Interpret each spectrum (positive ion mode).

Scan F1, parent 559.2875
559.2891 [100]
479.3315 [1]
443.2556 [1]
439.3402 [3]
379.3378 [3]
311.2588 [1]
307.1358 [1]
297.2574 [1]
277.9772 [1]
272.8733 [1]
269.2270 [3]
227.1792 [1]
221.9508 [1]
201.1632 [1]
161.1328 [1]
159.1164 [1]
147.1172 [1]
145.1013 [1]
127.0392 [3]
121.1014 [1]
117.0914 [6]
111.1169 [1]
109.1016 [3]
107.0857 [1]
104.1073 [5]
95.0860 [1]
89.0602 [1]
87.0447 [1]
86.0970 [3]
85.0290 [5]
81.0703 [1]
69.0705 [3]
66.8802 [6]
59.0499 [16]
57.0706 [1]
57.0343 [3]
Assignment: Small ions: 161.1328 C12H17+, 147.1172 C11H15+, 145.1013 C11H13+, 127.0392 C6H7O3+, 121.1014 C9H13+, 117.0914 C6H13O2+, 111.1169 C8H15+, 109.1016 C8H13+, 107.0857 C8H11+, 104.1073 C5H14NO+, 95.0860 C7H11+, 89.0602 C4H9O2+, 87.0447 C4H7O2+, 86.0970 C5H12N+, 85.0290 C4H5O2+, 69.0705 C5H9+, 59.0499 C3H7O+, 57.0706 C4H9+, 57.0343 C3H5O+. No confident formula. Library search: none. Observed at 22.7 min.

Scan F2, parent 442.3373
237.1483 [19] "C14H21O3+"
191.1433 [2]
184.0734 [7]
175.1331 [5] "C9H19O3+"
173.1326 [3]
168.0356 [2]
163.1475 [2]
149.1326 [2]
146.9824 [2]
139.0155 [5]
135.1167 [2]
133.0855 [2]
123.1173 [2]
121.1015 [3]
117.0912 [38] "C6H13O2+"
115.0756 [2]
109.1016 [5] "C8H13+"
107.0859 [2]
104.1074 [8]
99.0805 [2]
98.9847 [3]
95.0859 [5] "C7H11+"
90.9770 [4]
89.0602 [6] "C4H9O2+"
86.0971 [3]
85.1018 [1]
83.0861 [2]
81.0705 [7] "C6H9+"
79.0549 [1]
71.0864 [2]
69.0705 [2]
67.0549 [2]
60.0531 [2]
59.0499 [100] "C3H7O+"
57.0707 [2]
57.0342 [8] "C3H5O+"
Assignment: Likely PPG (7), CC(O)COC(C)COC(C)COC(C)COC(C)COC(C)COC(C)CO or a close isomer (C21H44O8, [M+NH4]+). Class: Organooxygen compounds. Observed at 22.7 min.
Possible structures for C21H44O8 [M+NH4]+ (probability): PPG (7), CC(O)COC(C)COC(C)COC(C)COC(C)COC(C)COC(C)CO: 0.32; CC(O)COCC(C)OCC(C)OCC(C)OCC(C)OCC(C)OCC(C)O: 0.06; other: 0.62

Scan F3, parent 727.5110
376.2518 [5]
375.2509 [100] "C21H36NaO4+"
318.2219 [4]
202.0104 [4]
143.9527 [4]
104.1073 [28]
90.9376 [4]
65.0091 [5]
Assignment: C42H72NaO8+; most likely C21H36O4 as [2M+Na]+. No structure assigned. Another ion of the same compound would help confirm this. Observed at 22.8 min.

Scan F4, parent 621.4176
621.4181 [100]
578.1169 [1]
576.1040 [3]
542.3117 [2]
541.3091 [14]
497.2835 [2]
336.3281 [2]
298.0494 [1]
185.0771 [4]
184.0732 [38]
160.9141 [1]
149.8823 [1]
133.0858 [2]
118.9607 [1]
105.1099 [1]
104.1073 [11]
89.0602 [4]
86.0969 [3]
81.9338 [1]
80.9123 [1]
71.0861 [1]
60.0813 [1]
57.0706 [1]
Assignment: Small ions: 104.1073 C5H14NO+, 89.0602 C4H9O2+, 86.0969 C5H12N+. No confident formula. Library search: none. Observed at 22.8 min.

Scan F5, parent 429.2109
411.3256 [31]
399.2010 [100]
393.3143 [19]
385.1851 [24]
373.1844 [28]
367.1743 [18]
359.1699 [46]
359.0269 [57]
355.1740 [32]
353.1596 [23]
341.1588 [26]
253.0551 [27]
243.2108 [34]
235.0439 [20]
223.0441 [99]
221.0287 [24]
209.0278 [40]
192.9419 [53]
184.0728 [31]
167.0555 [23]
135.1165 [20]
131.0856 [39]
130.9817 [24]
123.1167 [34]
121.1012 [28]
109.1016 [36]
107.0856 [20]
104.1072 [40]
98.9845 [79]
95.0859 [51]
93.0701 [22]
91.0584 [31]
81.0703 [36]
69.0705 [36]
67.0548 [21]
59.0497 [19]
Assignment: Precursor loses CH2O to 399.2010. Small ions: 131.0856 C10H11+, 123.1167 C9H15+, 121.1012 C9H13+, 109.1016 C8H13+, 107.0856 C8H11+, 104.1072 C5H14NO+, 95.0859 C7H11+, 93.0701 C7H9+, 81.0703 C6H9+, 69.0705 C5H9+, 67.0548 C5H7+, 59.0497 C3H7O+. No confident formula. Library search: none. Observed at 22.8 min.

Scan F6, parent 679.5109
567.5676 [1]
375.2520 [2]
352.2557 [7]
351.2501 [100] "C19H36NaO4+"
350.9878 [17]
341.1458 [4]
336.3258 [16]
274.9806 [2]
272.9832 [1]
184.0737 [2]
104.1075 [6]
89.0603 [3]
71.0862 [1]
Assignment: Tentative composition C38H72NaO8+. Observed at 22.8 min.

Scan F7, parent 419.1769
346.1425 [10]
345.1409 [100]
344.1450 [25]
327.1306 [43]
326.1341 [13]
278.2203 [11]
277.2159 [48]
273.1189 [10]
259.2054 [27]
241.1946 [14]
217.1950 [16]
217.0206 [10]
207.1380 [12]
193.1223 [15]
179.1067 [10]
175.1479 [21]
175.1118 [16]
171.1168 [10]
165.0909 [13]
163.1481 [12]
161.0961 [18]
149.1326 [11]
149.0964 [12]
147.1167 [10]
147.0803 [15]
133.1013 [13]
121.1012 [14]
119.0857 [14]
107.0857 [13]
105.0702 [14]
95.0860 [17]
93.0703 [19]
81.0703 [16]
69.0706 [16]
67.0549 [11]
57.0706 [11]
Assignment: Precursor loses C2H5NO2 to 344.1450. Small ions: 171.1168 C13H15+, 163.1481 C12H19+, 149.1326 C11H17+, 149.0964 C10H13O+, 147.1167 C11H15+, 133.1013 C10H13+, 121.1012 C9H13+, 119.0857 C9H11+, 107.0857 C8H11+, 105.0702 C8H9+, 95.0860 C7H11+, 93.0703 C7H9+, 81.0703 C6H9+, 69.0706 C5H9+, 67.0549 C5H7+, 57.0706 C4H9+. No confident formula. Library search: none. Observed at 22.8 min.

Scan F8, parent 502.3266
502.3250 [3] "precursor"
444.2566 [13]
443.2532 [100] "C21H41NaO6P+"
403.2296 [2]
399.2275 [2]
338.7994 [1]
315.1299 [1]
299.0616 [1]
181.0254 [1]
146.9816 [5] "C2H5NaO4P+"
105.1106 [1]
104.1073 [60] "C5H14NO+"
86.0969 [19] "C5H12N+"
59.0499 [2]
Assignment: C24H50NNaO6P+; most likely C24H50NO6P as [M+Na]+. No structure assigned. Class: Glycerophospholipids. Observed at 22.8 min.

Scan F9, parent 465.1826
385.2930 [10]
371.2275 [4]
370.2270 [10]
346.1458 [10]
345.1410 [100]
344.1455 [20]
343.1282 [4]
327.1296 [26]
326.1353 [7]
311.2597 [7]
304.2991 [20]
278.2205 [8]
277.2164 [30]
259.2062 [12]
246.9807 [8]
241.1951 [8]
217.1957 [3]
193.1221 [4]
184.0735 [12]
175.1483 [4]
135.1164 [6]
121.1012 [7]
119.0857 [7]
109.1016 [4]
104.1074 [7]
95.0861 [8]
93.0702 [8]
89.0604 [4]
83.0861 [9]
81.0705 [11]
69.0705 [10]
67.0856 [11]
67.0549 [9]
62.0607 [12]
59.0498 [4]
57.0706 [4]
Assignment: Small ions: 121.1012 C9H13+, 119.0857 C9H11+, 104.1074 C5H14NO+, 95.0861 C7H11+, 93.0702 C7H9+, 83.0861 C6H11+, 81.0705 C6H9+, 69.0705 C5H9+, 67.0549 C5H7+, 62.0607 C2H8NO+. No confident formula. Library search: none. Observed at 22.8 min.

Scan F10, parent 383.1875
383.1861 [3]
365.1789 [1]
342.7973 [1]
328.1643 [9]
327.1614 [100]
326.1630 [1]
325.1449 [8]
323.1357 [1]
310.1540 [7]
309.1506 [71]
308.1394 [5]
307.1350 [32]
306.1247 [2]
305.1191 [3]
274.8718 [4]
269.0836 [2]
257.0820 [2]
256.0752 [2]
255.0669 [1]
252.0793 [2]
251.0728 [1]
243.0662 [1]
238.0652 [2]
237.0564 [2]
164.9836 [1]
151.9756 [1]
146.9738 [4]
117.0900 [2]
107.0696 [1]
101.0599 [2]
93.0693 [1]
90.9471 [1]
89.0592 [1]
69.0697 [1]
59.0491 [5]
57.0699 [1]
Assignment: Likely iron adduct ion: FeC14H37N3O3S+. Observed at 22.8 min.

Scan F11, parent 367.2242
349.3244 [1]
340.7976 [2]
333.1531 [3]
329.1994 [14]
312.1934 [5]
311.1891 [63]
306.2408 [2]
293.1780 [13]
272.8737 [3]
175.1330 [2]
142.9388 [2]
121.1018 [2]
117.0912 [15] "C6H13O2+"
115.0759 [2]
101.0601 [7] "C5H9O2+"
99.0806 [2]
97.1016 [1]
95.0863 [3]
83.0862 [1]
81.0705 [3]
69.0707 [3]
67.0230 [2]
67.0191 [1]
59.0499 [100] "C3H7O+"
57.0707 [2]
57.0343 [9] "C3H5O+"
Assignment: Likely the lipid MG 16:1 (C19H36O4, [M+K]+). Another ion of the same compound would help confirm this. Observed at 22.9 min.

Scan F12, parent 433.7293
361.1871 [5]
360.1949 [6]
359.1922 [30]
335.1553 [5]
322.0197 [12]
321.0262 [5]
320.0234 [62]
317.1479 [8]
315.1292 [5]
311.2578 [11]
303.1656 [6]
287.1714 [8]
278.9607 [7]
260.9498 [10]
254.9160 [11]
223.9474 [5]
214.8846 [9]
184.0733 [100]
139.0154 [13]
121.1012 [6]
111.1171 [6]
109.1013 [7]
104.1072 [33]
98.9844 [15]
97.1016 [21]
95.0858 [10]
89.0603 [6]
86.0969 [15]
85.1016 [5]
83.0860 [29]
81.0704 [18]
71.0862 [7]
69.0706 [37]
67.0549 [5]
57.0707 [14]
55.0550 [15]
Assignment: Small ions: 121.1012 C9H13+, 111.1171 C8H15+, 109.1013 C8H13+, 104.1072 C5H14NO+, 97.1016 C7H13+, 95.0858 C7H11+, 89.0603 C4H9O2+, 86.0969 C5H12N+, 83.0860 C6H11+, 81.0704 C6H9+, 71.0862 C5H11+, 69.0706 C5H9+, 57.0707 C4H9+, 55.0550 C4H7+. No confident formula. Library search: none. Observed at 22.9 min.

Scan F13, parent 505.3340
505.3354 [100] "precursor"
448.1584 [2]
447.1564 [13]
445.2585 [3]
421.1404 [2]
371.2481 [4]
370.2501 [7]
369.2483 [19] "C17H37O8+"
331.2336 [2]
315.1308 [2]
313.2220 [5]
311.2578 [4] "C17H36NaO3+"
299.1667 [3]
295.2106 [3]
237.2222 [2] "C16H29O+"
222.1468 [4]
207.0714 [5]
184.0737 [2]
135.1168 [3] "C10H15+"
123.1169 [2] "C9H15+"
121.1014 [3] "C9H13+"
111.1170 [2] "C8H15+"
109.1015 [3] "C8H13+"
104.1074 [5]
104.0396 [2]
97.1016 [3] "C7H13+"
95.0860 [4] "C7H11+"
93.0703 [2] "C7H9+"
89.0602 [2] "C4H9O2+"
83.0860 [4] "C6H11+"
81.0704 [5] "C6H9+"
71.0861 [3] "C5H11+"
69.0705 [5] "C5H9+"
67.0550 [3] "C5H7+"
57.0707 [4] "C4H9+"
55.0551 [2] "C4H7+"
Assignment: Tentatively PPG (8), CC(O)COC(C)COC(C)COC(C)COC(C)COC(C)COC(C)COC(C)CO (C24H50O9, [M+Na]+). Another ion of the same compound would help confirm this. Observed at 22.9 min.

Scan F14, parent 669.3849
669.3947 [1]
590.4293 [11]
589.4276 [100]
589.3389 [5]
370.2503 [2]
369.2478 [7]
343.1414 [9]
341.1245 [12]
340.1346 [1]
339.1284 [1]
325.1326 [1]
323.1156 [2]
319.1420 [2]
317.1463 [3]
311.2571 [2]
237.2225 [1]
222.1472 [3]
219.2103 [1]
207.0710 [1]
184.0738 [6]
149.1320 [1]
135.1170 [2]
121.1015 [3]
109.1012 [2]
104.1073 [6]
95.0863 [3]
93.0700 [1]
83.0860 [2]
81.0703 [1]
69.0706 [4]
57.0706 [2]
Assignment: Tentative composition C35H57O12+. Another ion of the same compound would help confirm this. Some main peaks are unassigned, so the spectrum may be mixed. Observed at 22.9 min.

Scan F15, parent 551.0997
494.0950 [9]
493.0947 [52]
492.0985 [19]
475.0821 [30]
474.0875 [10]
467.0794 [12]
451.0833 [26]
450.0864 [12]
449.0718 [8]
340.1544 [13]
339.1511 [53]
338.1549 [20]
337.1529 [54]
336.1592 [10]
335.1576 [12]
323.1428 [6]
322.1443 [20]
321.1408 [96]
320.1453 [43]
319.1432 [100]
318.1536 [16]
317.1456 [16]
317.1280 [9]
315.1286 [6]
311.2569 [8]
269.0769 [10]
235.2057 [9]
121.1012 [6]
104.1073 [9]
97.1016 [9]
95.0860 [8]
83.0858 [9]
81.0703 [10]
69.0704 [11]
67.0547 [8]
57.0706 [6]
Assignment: Small ions: 121.1012 C9H13+, 104.1073 C5H14NO+, 97.1016 C7H13+, 95.0860 C7H11+, 83.0858 C6H11+, 81.0703 C6H9+, 69.0704 C5H9+, 67.0547 C5H7+, 57.0706 C4H9+. No confident formula. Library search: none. Observed at 22.9 min.

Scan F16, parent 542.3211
484.2510 [9]
483.2481 [81] "C23H41NaO7P+"
439.2184 [2]
439.1591 [3]
359.2564 [2]
359.1925 [8]
342.3261 [1]
341.3242 [11]
340.3196 [5]
337.2731 [5] "C19H38NaO3+"
321.1417 [3]
320.1443 [1]
278.9612 [4]
270.0974 [1]
261.0923 [4]
260.9507 [3]
146.9817 [19] "C2H5NaO4P+"
133.0860 [1]
123.1171 [4] "C9H15+"
117.0912 [6] "C6H13O2+"
105.1109 [1]
104.1073 [100] "C5H14NO+"
101.0601 [14] "C5H9O2+"
97.1017 [1]
95.0860 [3]
89.0601 [4]
86.0969 [18] "C5H12N+"
83.0862 [2]
81.0704 [4]
71.0862 [1]
69.0704 [2]
67.0415 [5]
60.0815 [1]
59.0500 [28] "C3H7O+"
57.0707 [4]
57.0342 [3]
Assignment: C26H50NNaO7P+; most likely C26H50NO7P as [M+Na]+. No structure assigned. Class: Glycerophospholipids. Observed at 22.9 min.

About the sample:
Organism or sample type: Bathymodiolus azoricus
Acquired on: Q Exactive
Preparation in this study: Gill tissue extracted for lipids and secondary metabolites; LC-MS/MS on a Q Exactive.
Run details: material: gill tissue
Project: Bathymodiolus comp
Keywords: metabolomics
Accession: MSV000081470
